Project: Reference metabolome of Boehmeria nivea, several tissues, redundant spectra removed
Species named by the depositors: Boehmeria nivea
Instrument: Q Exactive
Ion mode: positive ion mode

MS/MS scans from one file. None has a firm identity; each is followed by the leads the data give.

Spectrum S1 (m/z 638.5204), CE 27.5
# +++ (>50%)
89.060, 133.086
# ++ (10-50%)
55.055 [C4H7+], 57.071 [C4H9+], 67.055 [C5H7+], 69.071 [C5H9+], 81.071 [C6H9+], 83.086 [C6H11+], 95.086 [C7H11+], 97.102 [C7H13+], 111.117 [C8H15+], 177.112, 621.312, 621.493
[M+NH4]+ of C34H68O9; a weak lead is CCCCCCCCC=CCCCCCCCCOCCOCCOCCOCCOCCOCCOCCOCCO or something close to it.
Structure candidates for C34H68O9 [M+NH4]+, most likely first: CCCCCCCCC=CCCCCCCCCOCCOCCOCCOCCOCCOCCOCCOCCO: 0.52 | CCCCCCCCC=CCCCCCCCCC(O)COCCOCCOCCOCCOCCOCCOCCO: 0.06 | not listed: 0.42

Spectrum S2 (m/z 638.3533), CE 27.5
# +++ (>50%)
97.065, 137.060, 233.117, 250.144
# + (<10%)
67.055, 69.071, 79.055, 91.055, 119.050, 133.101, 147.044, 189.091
Formula candidates: C33H52NO11+ 0.79. The first would be C33H48O11 as [M+NH4]+. If C33H52NO11+: fragments: 250.144 C14H20NO3+, 233.117 C14H17O3+, 189.091 C12H13O2+, 137.060 C8H9O2+, 119.050 C8H7O+, 97.065 C6H9O+, 91.055 C7H7+, 79.055 C6H7+, 69.071 C5H9+.

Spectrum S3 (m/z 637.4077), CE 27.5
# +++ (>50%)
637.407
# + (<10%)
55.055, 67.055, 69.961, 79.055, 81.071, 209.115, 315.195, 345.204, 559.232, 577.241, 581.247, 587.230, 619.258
Not annotated.

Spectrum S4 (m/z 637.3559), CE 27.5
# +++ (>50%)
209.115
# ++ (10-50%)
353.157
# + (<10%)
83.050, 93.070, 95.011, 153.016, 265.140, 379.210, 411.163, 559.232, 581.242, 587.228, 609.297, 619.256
No annotation.

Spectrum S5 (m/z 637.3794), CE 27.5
# +++ (>50%)
61.029 [C2H5O2+], 85.029 [C4H5O2+], 97.029 [C5H5O2+], 313.274 [C19H37O3+]
# ++ (10-50%)
57.071 [C4H9+], 69.034 [C4H5O+], 71.086 [C5H11+], 73.029 [C3H5O2+], 81.034 [C5H5O+], 91.040 [C3H7O3+], 95.086 [C7H11+], 127.039 [C6H7O3+], 239.237 [C16H31O+], 457.316 [C25H45O7+]
Best ion formula, uncertain: C31H57O13+.

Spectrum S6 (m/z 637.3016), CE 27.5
# +++ (>50%)
637.302 [C37H41N4O6+ precursor]
# ++ (10-50%)
605.276 [C36H37N4O5+ (CH4O lost)]
# + (<10%)
67.055 [C5H7+], 109.102 [C8H13+], 430.176, 445.201 [C26H27N3O4+•], 458.210 [C27H28N3O4+], 459.219, 460.228 [C32H30NO2+], 461.192 [C35H25O+], 465.358, 518.231 [C29H32N3O6+], 533.257 [C33H33N4O3+], 545.256 [C34H33N4O3+ (C3H8O3 lost)]
C37H41N4O6+; most likely C37H40N4O6 as [M+H]+. No structure assigned.
Structure candidates for C37H40N4O6 [M+H]+, most likely first: C=CC1=C(C)C2=CC3=NC(=C(CC(=O)OC)C4=NC(=CC5=NC(=CC1=N2)C(C)=C5CC)C(C)=C4C(=O)OC)C(CCC(=O)OC)C3C: 0.17 | C=Cc1c2[nH]c(c1C)C=C1NC(=C3c4[nH]c(c(C)c4C(=O)C3C(=O)OC)C=c3[nH]c(c(C=O)c3CC)=C2)C(CCC(=O)OCC)C1C: 0.09 | not listed: 0.74

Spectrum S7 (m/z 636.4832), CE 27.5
# +++ (>50%)
79.055 [C6H7+], 93.070 [C7H9+], 277.216 [C18H29O2+]
# ++ (10-50%)
55.055 [C4H7+], 67.055 [C5H7+], 69.071 [C5H9+], 81.071 [C6H9+], 91.055 [C7H7+], 95.086 [C7H11+], 107.086 [C8H11+], 109.101 [C8H13+], 121.101 [C9H13+], 135.117 [C10H15+], 149.133 [C11H17+]
Best ion formula, uncertain: C37H66NO7+.

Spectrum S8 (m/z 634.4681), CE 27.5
# +++ (>50%)
81.071 [C6H9+], 91.055 [C7H7+], 275.201 [C18H27O2+]
# ++ (10-50%)
55.055 [C4H7+], 67.055 [C5H7+], 79.055 [C6H7+], 83.086 [C6H11+], 93.070 [C7H9+], 95.086 [C7H11+], 105.070 [C8H9+], 107.086 [C8H11+], 119.086 [C9H11+], 121.102 [C9H13+], 307.227 [C19H31O3+]
Best ion formula, uncertain: C37H64NO7+.

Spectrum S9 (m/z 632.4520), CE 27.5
# +++ (>50%)
81.071 [C6H9+], 275.201 [C18H27O2+], 291.195 [C18H27O3+], 305.211 [C19H29O3+], 538.229
# ++ (10-50%)
55.055 [C4H7+], 67.055 [C5H7+], 79.055 [C6H7+], 91.055 [C7H7+], 93.070 [C7H9+], 97.102 [C7H13+], 119.086 [C9H11+], 273.185 [C18H25O2+], 556.240
Best ion formula, uncertain: C37H62NO7+.

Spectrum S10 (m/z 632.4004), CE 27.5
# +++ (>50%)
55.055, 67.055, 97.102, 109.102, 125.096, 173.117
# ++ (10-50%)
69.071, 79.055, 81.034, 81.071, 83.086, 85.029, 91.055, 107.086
Fragments with one fitting formula: 173.117 C9H17O3+, 125.096 C8H13O+, 109.102 C8H13+, 107.086 C8H11+, 97.102 C7H13+, 91.055 C7H7+, 85.029 C4H5O2+, 83.086 C6H11+, 81.071 C6H9+, 81.034 C5H5O+, 79.055 C6H7+. Possible markers: 91.055 (benzyl or tropylium).

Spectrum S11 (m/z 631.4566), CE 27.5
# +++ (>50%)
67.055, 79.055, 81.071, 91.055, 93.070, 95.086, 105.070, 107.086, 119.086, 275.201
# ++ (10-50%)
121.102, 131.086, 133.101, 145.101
Fragments with one fitting formula: 145.101 C11H13+, 133.101 C10H13+, 131.086 C10H11+, 121.102 C9H13+, 119.086 C9H11+, 107.086 C8H11+, 105.070 C8H9+, 95.086 C7H11+, 93.070 C7H9+, 91.055 C7H7+, 81.071 C6H9+, 79.055 C6H7+. Possible markers: 91.055 (benzyl or tropylium).

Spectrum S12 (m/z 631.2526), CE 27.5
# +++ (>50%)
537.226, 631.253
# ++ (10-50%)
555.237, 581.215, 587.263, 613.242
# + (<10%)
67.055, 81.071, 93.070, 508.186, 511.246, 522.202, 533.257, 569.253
Mass differences fit CO2 to 587.263. Formula candidates: C34H40NaO10+ 0.41.

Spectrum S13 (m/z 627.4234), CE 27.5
# +++ (>50%)
627.423 [C36H60NaO7+ precursor]
# + (<10%)
55.055 [C4H7+], 67.055 [C5H7+], 69.071 [C5H9+], 81.071 [C6H9+], 91.055 [C7H7+], 93.070 [C7H9+], 95.086 [C7H11+], 105.071 [C8H9+], 107.086 [C8H11+], 109.101 [C8H13+], 119.086 [C9H11+], 333.204 [C18H30NaO4+], 609.414 [C36H58NaO6+ (H2O lost)]
C36H60NaO7+; most likely C36H60O7 as [M+Na]+. No structure assigned.

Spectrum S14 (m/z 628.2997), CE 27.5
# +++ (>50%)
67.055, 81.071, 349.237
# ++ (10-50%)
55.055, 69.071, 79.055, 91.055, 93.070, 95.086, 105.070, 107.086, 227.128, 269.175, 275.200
Fragments with one fitting formula: 107.086 C8H11+, 105.070 C8H9+, 95.086 C7H11+, 93.070 C7H9+, 91.055 C7H7+, 81.071 C6H9+, 79.055 C6H7+, 69.071 C5H9+. Possible markers: 91.055 (benzyl or tropylium).

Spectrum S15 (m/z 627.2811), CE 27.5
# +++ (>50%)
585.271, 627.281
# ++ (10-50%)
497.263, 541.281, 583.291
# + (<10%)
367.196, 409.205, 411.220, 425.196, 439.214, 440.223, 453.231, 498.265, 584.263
Mass differences fit C3H2O3 to 541.281.
